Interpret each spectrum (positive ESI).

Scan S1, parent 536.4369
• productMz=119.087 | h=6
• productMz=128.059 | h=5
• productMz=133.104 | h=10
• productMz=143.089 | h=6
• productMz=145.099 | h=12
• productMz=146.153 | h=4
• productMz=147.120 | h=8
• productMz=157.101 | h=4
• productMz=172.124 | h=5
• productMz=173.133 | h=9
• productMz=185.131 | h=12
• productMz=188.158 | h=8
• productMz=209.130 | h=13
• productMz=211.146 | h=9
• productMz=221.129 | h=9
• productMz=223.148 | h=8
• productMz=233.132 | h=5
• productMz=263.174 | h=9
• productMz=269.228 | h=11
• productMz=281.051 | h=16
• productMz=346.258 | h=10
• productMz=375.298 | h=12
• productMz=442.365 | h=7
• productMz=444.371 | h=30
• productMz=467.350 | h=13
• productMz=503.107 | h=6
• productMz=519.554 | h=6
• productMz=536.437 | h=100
Fragments with one fitting formula: 173.133 C13H17+, 157.101 C12H13+, 146.153 C8H20NO+. Formula: undetermined. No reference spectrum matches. tR 580 s.

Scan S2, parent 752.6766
• productMz=88.112 | h=3
• productMz=225.218 | h=1
• productMz=285.243 | h=1 | label=C17H33O3+
• productMz=453.391 | h=16 | label=C28H53O4+
• productMz=465.387 | h=4
• productMz=467.409 | h=5 | label=C29H55O4+
• productMz=479.406 | h=17
• productMz=481.423 | h=5 | label=C30H57O4+
• productMz=493.421 | h=10
• productMz=495.439 | h=10 | label=C31H59O4+
• productMz=507.436 | h=7
• productMz=509.455 | h=3 | label=C32H61O4+
• productMz=521.450 | h=5
• productMz=523.471 | h=6 | label=C33H63O4+
• productMz=535.473 | h=10 | label=C34H63O4+
• productMz=537.484 | h=2 | label=C34H65O4+
• productMz=549.467 | h=1
• productMz=549.499 | h=3
• productMz=551.501 | h=9 | label=C35H67O4+
• productMz=563.500 | h=8 | label=C36H67O4+
• productMz=565.497 | h=1
• productMz=565.519 | h=1 | label=C36H69O4+
• productMz=577.487 | h=1
• productMz=577.519 | h=5 | label=C37H69O4+
• productMz=591.530 | h=3
• productMz=735.670 | h=1
• productMz=750.266 | h=1
• productMz=752.676 | h=100 | label=C46H90NO6+ (precursor)
Composition C46H90NO6+; not identified further. Estimated probability 1.00. tR 583 s.

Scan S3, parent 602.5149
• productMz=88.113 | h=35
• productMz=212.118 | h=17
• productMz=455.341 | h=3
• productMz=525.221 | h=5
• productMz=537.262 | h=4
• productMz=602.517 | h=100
Fragments with one fitting formula: 88.113 C5H14N+. Ranked ion formulas (unconfirmed): C38H68NO4+, score 0.28. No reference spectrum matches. tR 585 s.

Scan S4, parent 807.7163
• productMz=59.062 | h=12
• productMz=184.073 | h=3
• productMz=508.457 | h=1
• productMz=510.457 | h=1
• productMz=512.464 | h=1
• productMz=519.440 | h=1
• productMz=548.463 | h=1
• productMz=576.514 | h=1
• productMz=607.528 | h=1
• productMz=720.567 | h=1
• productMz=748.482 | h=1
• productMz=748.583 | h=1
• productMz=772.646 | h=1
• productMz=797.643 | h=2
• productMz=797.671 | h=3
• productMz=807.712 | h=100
Composition C49H95N2O6+; not identified further. This ion alone may not settle the call. tR 590 s.

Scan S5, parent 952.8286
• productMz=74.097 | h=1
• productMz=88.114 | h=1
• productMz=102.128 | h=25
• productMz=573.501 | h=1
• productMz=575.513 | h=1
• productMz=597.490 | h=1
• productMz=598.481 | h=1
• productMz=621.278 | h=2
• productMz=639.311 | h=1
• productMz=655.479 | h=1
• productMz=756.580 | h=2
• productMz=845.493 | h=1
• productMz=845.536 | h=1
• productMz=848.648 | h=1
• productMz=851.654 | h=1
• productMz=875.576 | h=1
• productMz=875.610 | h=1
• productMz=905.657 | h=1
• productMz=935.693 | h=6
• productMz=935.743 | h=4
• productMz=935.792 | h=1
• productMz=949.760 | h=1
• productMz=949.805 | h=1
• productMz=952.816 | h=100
Best ion formula, uncertain: C61H110NO6+. This scan alone may not settle the call. Estimated probability 0.73. tR 592 s.

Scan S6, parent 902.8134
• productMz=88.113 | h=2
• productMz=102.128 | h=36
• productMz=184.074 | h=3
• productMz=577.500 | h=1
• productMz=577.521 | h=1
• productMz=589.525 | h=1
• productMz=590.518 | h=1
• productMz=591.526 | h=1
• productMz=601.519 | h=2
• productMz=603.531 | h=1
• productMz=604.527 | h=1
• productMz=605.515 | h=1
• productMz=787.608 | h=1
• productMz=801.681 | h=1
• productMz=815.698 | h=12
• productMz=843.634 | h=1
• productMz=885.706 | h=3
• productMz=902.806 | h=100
Fragments with one fitting formula: 102.128 C6H16N+, 88.113 C5H14N+. Formula: undetermined. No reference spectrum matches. tR 597 s.

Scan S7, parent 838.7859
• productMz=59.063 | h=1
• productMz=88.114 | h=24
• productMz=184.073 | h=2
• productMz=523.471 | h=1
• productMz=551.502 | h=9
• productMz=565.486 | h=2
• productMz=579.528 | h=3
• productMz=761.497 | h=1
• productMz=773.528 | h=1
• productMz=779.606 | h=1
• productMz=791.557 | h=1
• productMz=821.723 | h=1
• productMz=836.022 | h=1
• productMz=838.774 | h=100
Composition C52H104NO6+; not identified further. This scan alone may not settle the call. tR 603 s.

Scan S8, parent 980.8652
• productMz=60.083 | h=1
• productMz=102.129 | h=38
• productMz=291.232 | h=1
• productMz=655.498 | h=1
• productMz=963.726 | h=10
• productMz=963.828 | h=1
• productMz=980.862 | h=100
Best ion formula, uncertain: C63H114NO6+. This scan alone may not settle the call. tR 605 s.

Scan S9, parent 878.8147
• productMz=88.112 | h=3
• productMz=102.128 | h=47
• productMz=184.073 | h=13 | label=C9H12O4+•
• productMz=576.505 | h=2
• productMz=577.509 | h=3
• productMz=591.527 | h=1
• productMz=861.760 | h=1
• productMz=875.923 | h=2
• productMz=878.809 | h=100 | label=C55H108NO6+ (precursor)
Best ion formula, uncertain: C55H108NO6+. Estimated probability 0.81. tR 606 s.

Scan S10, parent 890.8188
• productMz=59.062 | h=2
• productMz=88.113 | h=100
• productMz=575.503 | h=13 | label=C37H67O4+
• productMz=577.515 | h=57
• productMz=578.522 | h=4
• productMz=579.530 | h=30
• productMz=591.490 | h=2
• productMz=603.533 | h=25 | label=C39H71O4+
• productMz=605.546 | h=4 | label=C39H73O4+
• productMz=617.511 | h=5
• productMz=873.746 | h=17
• productMz=887.963 | h=2
Composition C56H108NO6+; not identified further. Class: Glycerolipids. This scan alone may not settle the call. Estimated probability 0.96. tR 609 s.

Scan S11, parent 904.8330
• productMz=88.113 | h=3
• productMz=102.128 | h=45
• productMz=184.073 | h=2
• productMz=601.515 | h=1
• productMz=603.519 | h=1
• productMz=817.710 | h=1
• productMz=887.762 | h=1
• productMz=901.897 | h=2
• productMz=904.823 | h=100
Fragments with one fitting formula: 102.128 C6H16N+, 88.113 C5H14N+. Formula: undetermined. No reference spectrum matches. tR 609 s.

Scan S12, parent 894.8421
• productMz=59.062 | h=1
• productMz=88.112 | h=22
• productMz=102.128 | h=1
• productMz=184.075 | h=1
• productMz=264.271 | h=1
• productMz=323.093 | h=1
• productMz=551.499 | h=1
• productMz=552.501 | h=1 | label=C34H66NO4+
• productMz=577.388 | h=1
• productMz=577.515 | h=3
• productMz=578.500 | h=1
• productMz=578.541 | h=1
• productMz=597.481 | h=1
• productMz=605.536 | h=1
• productMz=614.597 | h=2
• productMz=614.628 | h=1
• productMz=623.512 | h=2
• productMz=807.554 | h=1
• productMz=807.575 | h=2
• productMz=829.651 | h=3
• productMz=834.551 | h=1
• productMz=834.785 | h=1
• productMz=847.666 | h=1
• productMz=859.705 | h=1
• productMz=877.751 | h=2
• productMz=877.867 | h=1
• productMz=894.846 | h=100 | label=C56H112NO6+ (precursor)
Composition C56H112NO6+; not identified further. This scan alone may not settle the call. Estimated probability 0.91. tR 635 s.

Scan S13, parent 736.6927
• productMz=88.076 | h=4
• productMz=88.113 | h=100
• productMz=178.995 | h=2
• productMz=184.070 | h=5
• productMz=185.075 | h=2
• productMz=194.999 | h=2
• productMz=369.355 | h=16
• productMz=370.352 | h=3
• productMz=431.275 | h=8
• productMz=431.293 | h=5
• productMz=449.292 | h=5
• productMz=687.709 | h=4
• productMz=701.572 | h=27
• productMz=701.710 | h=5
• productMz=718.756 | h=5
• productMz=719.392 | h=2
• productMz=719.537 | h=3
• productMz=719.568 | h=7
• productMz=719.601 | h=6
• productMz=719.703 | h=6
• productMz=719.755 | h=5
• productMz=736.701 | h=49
Best ion formula, uncertain: C50H90NO2+. This scan alone may not settle the call. Estimated probability 0.71. tR 645 s.

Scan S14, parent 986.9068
• productMz=60.083 | h=1
• productMz=88.112 | h=3
• productMz=100.110 | h=1
• productMz=102.128 | h=19
• productMz=579.535 | h=1 | label=C37H71O4+
• productMz=604.537 | h=2
• productMz=605.554 | h=2 | label=C39H73O4+
• productMz=606.562 | h=1
• productMz=608.574 | h=1
• productMz=873.799 | h=1
• productMz=899.693 | h=1
• productMz=932.702 | h=1
• productMz=969.824 | h=1
• productMz=969.867 | h=1
• productMz=986.906 | h=100 | label=C63H120NO6+ (precursor)
Best ion formula, uncertain: C63H120NO6+. Estimated probability 0.73. tR 651 s.

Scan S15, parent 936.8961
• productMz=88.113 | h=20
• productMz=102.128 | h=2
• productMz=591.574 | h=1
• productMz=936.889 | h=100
Best ion formula, uncertain: C59H118NO6+. This scan alone may not settle the call. Estimated probability 0.73. tR 655 s.

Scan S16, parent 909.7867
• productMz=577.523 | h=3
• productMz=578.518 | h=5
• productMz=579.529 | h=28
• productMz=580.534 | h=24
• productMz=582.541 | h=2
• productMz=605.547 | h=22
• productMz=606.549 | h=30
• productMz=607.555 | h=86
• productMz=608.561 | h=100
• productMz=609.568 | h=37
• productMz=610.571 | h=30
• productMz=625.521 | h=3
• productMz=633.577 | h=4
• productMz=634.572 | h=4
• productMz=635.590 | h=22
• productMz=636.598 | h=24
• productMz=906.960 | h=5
Best ion formula, uncertain: C57H106NaO6+. tR 663 s.

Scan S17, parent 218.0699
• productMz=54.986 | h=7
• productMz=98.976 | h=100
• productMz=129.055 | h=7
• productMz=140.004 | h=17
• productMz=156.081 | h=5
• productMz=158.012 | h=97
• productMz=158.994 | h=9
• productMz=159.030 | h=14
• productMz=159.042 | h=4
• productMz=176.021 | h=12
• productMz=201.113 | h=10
Probably not a sample metabolite as such: calcium adduct ion, CaC7H16NO4+. Estimated probability 0.62. tR 667 s.

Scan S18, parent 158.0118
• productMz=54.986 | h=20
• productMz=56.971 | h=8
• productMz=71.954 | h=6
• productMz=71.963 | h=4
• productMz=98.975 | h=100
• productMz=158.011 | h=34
Likely inorganic or metal-containing ion. Estimated probability 0.80. tR 674 s.

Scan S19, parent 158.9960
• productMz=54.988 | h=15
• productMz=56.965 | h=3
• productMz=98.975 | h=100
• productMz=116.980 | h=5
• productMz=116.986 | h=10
Likely inorganic or metal-containing ion. Estimated probability 0.80. tR 684 s.

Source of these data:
Run type: pooled QC
Method: positive mode
Dataset: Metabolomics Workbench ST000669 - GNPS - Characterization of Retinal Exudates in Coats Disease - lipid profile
